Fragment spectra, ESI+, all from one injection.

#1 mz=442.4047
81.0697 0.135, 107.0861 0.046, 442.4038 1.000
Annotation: Ion formula probably C30H52NO+. This scan alone may not settle the call. (p = 0.89). Retention time: 22.1 min.
Fragment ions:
442.4038 C30H52NO+ precursor
107.0861 C8H11+
81.0697 C6H9+

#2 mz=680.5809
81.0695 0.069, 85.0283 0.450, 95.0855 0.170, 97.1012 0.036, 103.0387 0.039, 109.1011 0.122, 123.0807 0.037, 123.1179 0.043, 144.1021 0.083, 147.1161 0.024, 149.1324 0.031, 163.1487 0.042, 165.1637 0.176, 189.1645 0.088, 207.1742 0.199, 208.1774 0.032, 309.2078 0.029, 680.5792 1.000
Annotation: Ion formula probably C41H78NO6+. The call may need more than this one scan. (p = 0.66). Retention time: 22.1 min.
Fragment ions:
680.5792 C41H78NO6+ precursor
207.1742 C14H23O+
189.1645 C14H21+
165.1637 C12H21+
163.1487 C12H19+
149.1324 C11H17+
147.1161 C11H15+
123.0807 C8H11O+
109.1011 C8H13+
103.0387 C4H7O3+
97.1012 C7H13+
95.0855 C7H11+
85.0283 C4H5O2+
81.0695 C6H9+

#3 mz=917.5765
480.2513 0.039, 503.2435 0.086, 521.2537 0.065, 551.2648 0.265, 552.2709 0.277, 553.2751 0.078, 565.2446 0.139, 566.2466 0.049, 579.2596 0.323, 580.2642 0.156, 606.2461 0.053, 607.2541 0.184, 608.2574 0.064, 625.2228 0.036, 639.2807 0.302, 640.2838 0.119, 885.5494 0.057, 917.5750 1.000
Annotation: C56H77N4O7+; most likely C56H76N4O7 as [M+H]+. No structure assigned. Class: Tetrapyrroles and derivatives. This scan alone may not settle the call. (p = 0.74). Retention time: 22.3 min.
Candidates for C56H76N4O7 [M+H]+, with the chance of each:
C=Cc1c(C)c2cc3nc(c4c5nc(cc6[nH]c(cc1[nH]2)c(C)c6CC)C(C)=C5C(=O)OC4(OC)C(=O)OC)C(CCC(=O)OCC=C(C)CCCC(C)CCCC(C)CCCC(C)C)C3C: 29%
C=Cc1c2[nH]c(c1C)C=C1N=C(C(=C(O)C(=O)OC)C3=NC(=CC4=NC(=C2)C(C)=C4CC)C(C)=C3C(=O)OC)C(CCC(=O)OCC=C(C)CCCC(C)CCCC(C)CCCC(C)C)C1C: 20%
none of these: 51%
Fragment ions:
917.5750 C56H77N4O7+ precursor
885.5494 C55H73N4O6+ (CH4O lost)
639.2807 C36H39N4O7+
607.2541 C35H35N4O6+
579.2596 C34H35N4O5+
565.2446 C33H33N4O5+
552.2709 C30H38N3O7+
551.2648 C33H35N4O4+

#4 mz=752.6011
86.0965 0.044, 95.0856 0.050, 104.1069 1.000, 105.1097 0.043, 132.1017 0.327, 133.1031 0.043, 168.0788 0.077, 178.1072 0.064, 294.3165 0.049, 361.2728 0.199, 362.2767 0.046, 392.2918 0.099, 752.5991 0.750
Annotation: Ion formula probably C44H82NO8+. Retention time: 22.4 min.
Fragment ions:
752.5991 C44H82NO8+ precursor
361.2728 C23H37O3+
294.3165 C20H40N+
178.1072 C7H16NO4+
132.1017 C6H14NO2+
104.1069 C5H14NO+
95.0856 C7H11+
86.0965 C5H12N+

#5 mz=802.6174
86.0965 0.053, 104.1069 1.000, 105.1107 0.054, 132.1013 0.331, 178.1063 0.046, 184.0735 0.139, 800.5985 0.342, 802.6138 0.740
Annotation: By mass alone: 104.1069 C5H14NO+, 86.0965 C5H12N+. Often a marker: 104.1069 (choline); isomers are possible. Retention time: 22.4 min.

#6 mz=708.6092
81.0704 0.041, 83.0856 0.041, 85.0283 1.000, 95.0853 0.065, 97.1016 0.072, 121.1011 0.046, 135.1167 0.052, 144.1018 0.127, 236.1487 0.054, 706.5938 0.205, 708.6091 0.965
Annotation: By mass alone: 144.1018 C7H14NO2+, 135.1167 C10H15+, 97.1016 C7H13+, 95.0853 C7H11+, 85.0283 C4H5O2+. Candidate ion formulas, none certain: C38H82N3O8+ 0.14. Retention time: 22.6 min.

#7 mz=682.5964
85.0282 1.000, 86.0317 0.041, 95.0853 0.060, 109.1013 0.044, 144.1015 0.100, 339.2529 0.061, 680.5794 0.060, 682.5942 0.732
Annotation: Candidate ion formulas, none certain: C41H80NO6+ 0.62. Assuming C41H80NO6+: peaks explained: 339.2529 C20H35O4+, 109.1013 C8H13+, 95.0853 C7H11+, 85.0282 C4H5O2+. Retention time: 22.7 min.

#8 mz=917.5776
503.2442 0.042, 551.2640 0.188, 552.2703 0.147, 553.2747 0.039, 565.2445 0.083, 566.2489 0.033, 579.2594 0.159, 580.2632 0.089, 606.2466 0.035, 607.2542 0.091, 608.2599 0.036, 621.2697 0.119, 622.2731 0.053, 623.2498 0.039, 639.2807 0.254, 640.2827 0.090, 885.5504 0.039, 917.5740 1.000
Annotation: C56H77N4O7+; most likely C56H76N4O7 as [M+H]+. No structure assigned. Class: Tetrapyrroles and derivatives. This scan alone may not settle the call. (p = 0.74). Retention time: 23.1 min.
Candidates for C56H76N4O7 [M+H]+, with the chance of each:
C=Cc1c(C)c2cc3nc(c4c5nc(cc6[nH]c(cc1[nH]2)c(C)c6CC)C(C)=C5C(=O)OC4(OC)C(=O)OC)C(CCC(=O)OCC=C(C)CCCC(C)CCCC(C)CCCC(C)C)C3C: 29%
C=Cc1c2[nH]c(c1C)C=C1N=C(C(=C(O)C(=O)OC)C3=NC(=CC4=NC(=C2)C(C)=C4CC)C(C)=C3C(=O)OC)C(CCC(=O)OCC=C(C)CCCC(C)CCCC(C)CCCC(C)C)C1C: 20%
none of these: 51%
Fragment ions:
917.5740 C56H77N4O7+ precursor
885.5504 C55H73N4O6+ (CH4O lost)
639.2807 C36H39N4O7+
623.2498 C35H35N4O7+
621.2697 C36H37N4O6+
607.2542 C35H35N4O6+
579.2594 C34H35N4O5+
565.2445 C33H33N4O5+
552.2703 C30H38N3O7+
551.2640 C33H35N4O4+

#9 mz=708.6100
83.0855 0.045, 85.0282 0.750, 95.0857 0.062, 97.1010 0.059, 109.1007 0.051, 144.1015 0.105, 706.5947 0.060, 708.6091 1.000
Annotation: By mass alone: 144.1015 C7H14NO2+, 109.1007 C8H13+, 97.1010 C7H13+, 95.0857 C7H11+, 85.0282 C4H5O2+, 83.0855 C6H11+. Retention time: 23.1 min.

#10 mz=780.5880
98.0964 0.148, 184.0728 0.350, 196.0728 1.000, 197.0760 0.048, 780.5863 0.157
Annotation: Ion formula probably C45H83NO7P+. Retention time: 23.9 min.
Fragment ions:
780.5863 C45H83NO7P+ precursor
196.0728 C6H15NO4P+
98.0964 C6H12N+

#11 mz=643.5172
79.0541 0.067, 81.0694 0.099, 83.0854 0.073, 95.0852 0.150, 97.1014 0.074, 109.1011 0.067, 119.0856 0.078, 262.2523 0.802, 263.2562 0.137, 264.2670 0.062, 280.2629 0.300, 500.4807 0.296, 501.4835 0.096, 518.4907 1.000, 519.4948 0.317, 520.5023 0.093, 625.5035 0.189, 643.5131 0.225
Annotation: C36H72N2O5P+; most likely C36H71N2O5P as [M+H]+. No structure assigned. Retention time: 23.9 min.

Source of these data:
Source: Orbicella faveolata
MS platform: impact II
Preparation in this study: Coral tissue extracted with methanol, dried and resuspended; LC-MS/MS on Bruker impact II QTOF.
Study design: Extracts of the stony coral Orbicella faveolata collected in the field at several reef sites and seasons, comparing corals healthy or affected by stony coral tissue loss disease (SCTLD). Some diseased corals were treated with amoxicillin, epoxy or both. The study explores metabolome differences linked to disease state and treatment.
Health: healthy (SCTLD absent)
Treatment: epoxy
Material: coral tissue extract
Time: Winter
Setting: ECA
Study: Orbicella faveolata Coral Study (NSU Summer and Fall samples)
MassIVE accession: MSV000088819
